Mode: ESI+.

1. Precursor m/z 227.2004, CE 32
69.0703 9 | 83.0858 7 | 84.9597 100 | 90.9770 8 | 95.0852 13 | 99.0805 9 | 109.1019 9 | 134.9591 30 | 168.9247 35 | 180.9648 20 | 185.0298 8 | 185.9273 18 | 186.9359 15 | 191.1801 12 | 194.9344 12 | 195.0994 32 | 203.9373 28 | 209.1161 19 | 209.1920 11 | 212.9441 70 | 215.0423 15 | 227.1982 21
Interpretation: Best ion formula, uncertain: C14H27O2+. This ion alone may not settle the call. Some main peaks are unassigned, so the spectrum may be mixed. The spectrum may be mixed. Observed at 14.3 min.

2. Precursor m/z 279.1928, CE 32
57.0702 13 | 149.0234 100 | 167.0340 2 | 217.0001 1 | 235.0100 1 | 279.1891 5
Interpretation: Best ion formula, uncertain: C15H28NaO3+. This ion alone may not settle the call. The spectrum may be mixed. Observed at 14.3 min.

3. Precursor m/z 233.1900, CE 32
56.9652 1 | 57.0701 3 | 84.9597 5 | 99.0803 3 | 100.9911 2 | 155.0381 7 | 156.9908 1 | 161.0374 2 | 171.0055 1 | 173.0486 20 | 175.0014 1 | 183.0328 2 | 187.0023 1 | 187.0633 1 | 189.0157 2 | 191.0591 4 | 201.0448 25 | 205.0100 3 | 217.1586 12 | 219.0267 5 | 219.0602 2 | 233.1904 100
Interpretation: Best ion formula, uncertain: C16H25O+. This spectrum alone may not be enough to confirm it. The spectrum may be mixed. Observed at 14.4 min.

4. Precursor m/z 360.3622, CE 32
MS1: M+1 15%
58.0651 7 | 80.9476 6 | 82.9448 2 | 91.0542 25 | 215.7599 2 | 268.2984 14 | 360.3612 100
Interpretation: Small ions: 91.0542 C7H7+, 58.0651 C3H8N+. Observed at 14.4 min.

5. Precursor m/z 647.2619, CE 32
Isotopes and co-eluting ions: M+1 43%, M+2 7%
172.7198 1 | 335.1251 100 "C19H20NaO4+" | 336.1269 2 | 453.2939 1
Interpretation: Best ion formula, uncertain: C38H40NaO8+. This scan alone may not settle the call. Observed at 14.3 min.

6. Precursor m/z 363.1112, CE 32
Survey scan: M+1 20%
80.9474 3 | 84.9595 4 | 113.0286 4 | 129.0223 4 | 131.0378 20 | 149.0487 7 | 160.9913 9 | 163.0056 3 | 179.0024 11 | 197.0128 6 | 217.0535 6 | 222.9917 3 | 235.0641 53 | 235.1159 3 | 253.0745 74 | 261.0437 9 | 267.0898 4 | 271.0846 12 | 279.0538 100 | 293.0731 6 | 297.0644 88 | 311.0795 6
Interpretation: Reads as metal adduct ion. Observed at 14.4 min.

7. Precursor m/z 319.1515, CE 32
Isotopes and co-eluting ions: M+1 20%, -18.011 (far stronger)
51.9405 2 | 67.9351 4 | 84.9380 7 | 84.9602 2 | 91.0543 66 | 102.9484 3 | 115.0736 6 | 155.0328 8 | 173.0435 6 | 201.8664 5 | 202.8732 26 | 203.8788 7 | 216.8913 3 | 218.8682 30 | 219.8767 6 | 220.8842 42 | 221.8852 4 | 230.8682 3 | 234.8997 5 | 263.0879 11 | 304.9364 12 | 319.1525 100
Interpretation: Losses from the precursor: C4H8 to 263.0879. Small ions: 91.0543 C7H7+. Observed at 14.3 min.

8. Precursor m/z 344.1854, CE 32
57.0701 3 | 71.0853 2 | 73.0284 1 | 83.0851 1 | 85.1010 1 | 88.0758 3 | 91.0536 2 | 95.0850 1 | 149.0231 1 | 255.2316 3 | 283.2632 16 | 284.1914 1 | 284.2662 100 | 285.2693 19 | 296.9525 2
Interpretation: Best ion formula, uncertain: C20H26NO4+. Some main peaks are unassigned, so the spectrum may be mixed. The spectrum may be mixed. Observed at 14.4 min.

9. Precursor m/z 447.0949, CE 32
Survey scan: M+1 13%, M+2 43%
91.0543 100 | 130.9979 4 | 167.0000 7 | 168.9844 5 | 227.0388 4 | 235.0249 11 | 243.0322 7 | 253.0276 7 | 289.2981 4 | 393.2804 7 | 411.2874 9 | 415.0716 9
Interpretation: Small ions: 91.0543 C7H7+. Formula candidates: C12H24N4O10PS+, score 0.47. Observed at 14.3 min.

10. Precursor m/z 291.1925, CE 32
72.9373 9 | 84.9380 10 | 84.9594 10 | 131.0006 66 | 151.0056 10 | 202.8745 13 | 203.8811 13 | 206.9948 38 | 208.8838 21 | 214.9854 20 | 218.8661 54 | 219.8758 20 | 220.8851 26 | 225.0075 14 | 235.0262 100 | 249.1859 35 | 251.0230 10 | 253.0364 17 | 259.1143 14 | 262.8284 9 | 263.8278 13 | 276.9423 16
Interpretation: Composition C16H28NaO3+; not identified further. This ion alone may not settle the call. The spectrum may be mixed. Observed at 14.4 min.

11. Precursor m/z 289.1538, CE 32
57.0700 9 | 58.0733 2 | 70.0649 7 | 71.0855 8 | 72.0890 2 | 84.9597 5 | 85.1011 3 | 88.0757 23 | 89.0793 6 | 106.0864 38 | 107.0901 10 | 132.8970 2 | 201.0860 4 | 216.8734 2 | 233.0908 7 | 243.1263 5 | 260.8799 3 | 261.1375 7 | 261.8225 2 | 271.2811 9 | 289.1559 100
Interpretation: Small ions: 106.0864 C4H12NO2+, 88.0757 C4H10NO+, 85.1011 C6H13+, 71.0855 C5H11+, 70.0649 C4H8N+, 57.0700 C4H9+. The spectrum may be mixed. Observed at 14.3 min.

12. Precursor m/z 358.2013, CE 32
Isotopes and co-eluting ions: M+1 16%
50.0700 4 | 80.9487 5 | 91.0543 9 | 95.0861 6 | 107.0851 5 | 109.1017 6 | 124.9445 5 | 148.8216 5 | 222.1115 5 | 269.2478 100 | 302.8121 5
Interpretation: Small ions: 109.1017 C8H13+, 107.0851 C8H11+, 95.0861 C7H11+, 91.0543 C7H7+. Observed at 14.3 min.

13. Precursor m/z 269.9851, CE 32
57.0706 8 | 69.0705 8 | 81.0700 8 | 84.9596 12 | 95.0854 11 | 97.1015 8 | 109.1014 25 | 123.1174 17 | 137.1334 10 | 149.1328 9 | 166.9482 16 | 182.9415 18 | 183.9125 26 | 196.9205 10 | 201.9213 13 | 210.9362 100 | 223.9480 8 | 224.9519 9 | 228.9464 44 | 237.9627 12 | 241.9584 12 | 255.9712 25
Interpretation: Likely iron adduct ion: FeC6H14O6S+. The spectrum may be mixed. Observed at 14.4 min.

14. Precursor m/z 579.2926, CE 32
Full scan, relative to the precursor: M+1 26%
301.1410 100 "C16H22NaO4+"
Interpretation: Best ion formula, uncertain: C32H44NaO8+. This scan alone may not settle the call. Observed at 14.4 min.

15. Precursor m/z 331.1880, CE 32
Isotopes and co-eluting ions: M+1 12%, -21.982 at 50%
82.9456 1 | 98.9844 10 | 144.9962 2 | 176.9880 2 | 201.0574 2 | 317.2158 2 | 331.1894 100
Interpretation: Composition C18H28NaO4+; not identified further. This scan alone may not settle the call. Observed at 14.3 min.

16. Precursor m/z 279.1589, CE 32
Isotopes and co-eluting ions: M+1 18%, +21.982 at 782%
57.0701 2 | 149.0235 100 "C8H5O3+" | 205.0855 2
Interpretation: [M+H]+ of C16H22O4; a weak lead is Dibutyl phthalate, CCCCOC(=O)c1ccccc1C(=O)OCCCC or something close to it. Likely class: Benzene and substituted derivatives. Observed at 14.4 min.
Chance of each structure for C16H22O4 [M+H]+: Dibutyl phthalate, CCCCOC(=O)c1ccccc1C(=O)OCCCC: 47%; Diisobutyl phthalate, CC(C)COC(=O)c1ccccc1C(=O)OCC(C)C: 11%; Octyl hydrogen phthalate, CCCCCCCCOC(=O)c1ccccc1C(=O)O: 7%; Butyl isobutyl phthalate, CCCCOC(=O)c1ccccc1C(=O)OCC(C)C: 4%; none of these: 31%

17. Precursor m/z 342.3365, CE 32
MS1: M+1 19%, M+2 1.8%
57.0701 2 | 71.0856 2 | 85.1007 1 | 95.0850 1 | 283.2628 100 "C18H35O2+ (C3H9N lost)" | 342.3366 47 "C21H44NO2+ (precursor)"
Interpretation: [M]+ of C21H44NO2; a weak lead is hexadecanoylcholine, CCCCCCCCCCCCCCCC(=O)OCC[N+](C)(C)C or something close to it. Likely class: Organonitrogen compounds. Observed at 14.3 min.
Chance of each structure for C21H44NO2 [M]+: hexadecanoylcholine, CCCCCCCCCCCCCCCC(=O)OCC[N+](C)(C)C: 42%; none of these: 58%

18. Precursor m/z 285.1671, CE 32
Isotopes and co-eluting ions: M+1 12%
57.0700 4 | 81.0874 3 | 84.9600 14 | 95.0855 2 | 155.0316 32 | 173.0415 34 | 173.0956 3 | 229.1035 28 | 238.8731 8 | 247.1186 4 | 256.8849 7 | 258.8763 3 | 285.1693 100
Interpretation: Losses from the precursor: C4H8 to 229.1035. Small ions: 95.0855 C7H11+, 57.0700 C4H9+. Observed at 14.4 min.

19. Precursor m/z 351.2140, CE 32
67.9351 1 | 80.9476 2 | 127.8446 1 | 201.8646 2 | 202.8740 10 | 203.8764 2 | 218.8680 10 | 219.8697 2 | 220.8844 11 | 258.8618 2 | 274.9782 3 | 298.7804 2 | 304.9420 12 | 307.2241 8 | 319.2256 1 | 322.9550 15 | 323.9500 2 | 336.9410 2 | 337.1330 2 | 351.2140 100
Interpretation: Composition C18H32NaO5+; not identified further. This ion alone may not settle the call. The spectrum may be mixed. Observed at 14.4 min.

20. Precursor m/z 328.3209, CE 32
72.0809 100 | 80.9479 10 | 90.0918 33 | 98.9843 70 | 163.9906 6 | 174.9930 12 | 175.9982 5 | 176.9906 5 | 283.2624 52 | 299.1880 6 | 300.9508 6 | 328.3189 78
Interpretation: Losses from the precursor: C2H7N to 283.2624. Small ions: 90.0918 C4H12NO+, 72.0809 C4H10N+. The spectrum may be mixed. Observed at 14.4 min.

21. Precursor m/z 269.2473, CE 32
69.0699 55 "C5H9+" | 81.0698 19 "C6H9+" | 83.0859 31 "C6H11+" | 84.9596 19 | 85.0643 16 "C5H9O+" | 95.0856 33 "C7H11+" | 97.1008 17 "C7H13+" | 107.0851 23 "C8H11+" | 109.1013 100 "C8H13+" | 111.1170 28 "C8H15+" | 121.1009 24 "C9H13+" | 123.1168 85 "C9H15+" | 127.1118 27 "C8H15O+" | 135.1172 24 "C10H15+" | 137.1320 51 "C10H17+" | 149.1324 24 | 151.1477 13 "C11H19+" | 163.1481 20 | 191.1794 35 "C14H23+ (C3H10O2 lost)" | 210.9361 46 | 228.9467 17 | 233.2245 20
Interpretation: C17H33O2+; most likely C17H32O2 as [M+H]+. No structure assigned. The spectrum may be mixed. Observed at 14.4 min.
Chance of each structure for C17H32O2 [M+H]+: CC(O)CC1C(C)(O)CCC2C(C)(C)CCCC21C: 16%; none of these: 84%

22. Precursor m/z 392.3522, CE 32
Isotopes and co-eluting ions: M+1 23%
55.0545 6 "C4H7+" | 67.0544 12 "C5H7+" | 69.0700 8 "C5H9+" | 79.0550 6 "C6H7+" | 81.0698 14 "C6H9+" | 83.0852 4 "C6H11+" | 91.0545 3 "C7H7+" | 93.0698 14 "C7H9+" | 95.0858 13 "C7H11+" | 105.0699 4 "C8H9+" | 107.0857 11 "C8H11+" | 109.1014 7 "C8H13+" | 119.0862 3 "C9H11+" | 121.1018 7 "C9H13+" | 133.1021 3 "C10H13+" | 135.1172 5 "C10H15+" | 149.0238 4 | 149.0602 4 "C9H9O2+" | 149.1338 3 | 270.2802 3 "C17H36NO+" | 333.2784 63 "C22H37O2+ (C3H9N lost)" | 392.3528 100 "C25H46NO2+ (precursor)"
Interpretation: Likely the lipid FA 20:3 ester of choline (C25H46NO2, [M]+). Observed at 14.4 min.

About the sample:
Organism or sample type: Homo sapiens
Instrument: Thermo Q Exactive HF-X Orbitrap
Run type: standard
Material: NIST SRM 1950 blood plasma
Run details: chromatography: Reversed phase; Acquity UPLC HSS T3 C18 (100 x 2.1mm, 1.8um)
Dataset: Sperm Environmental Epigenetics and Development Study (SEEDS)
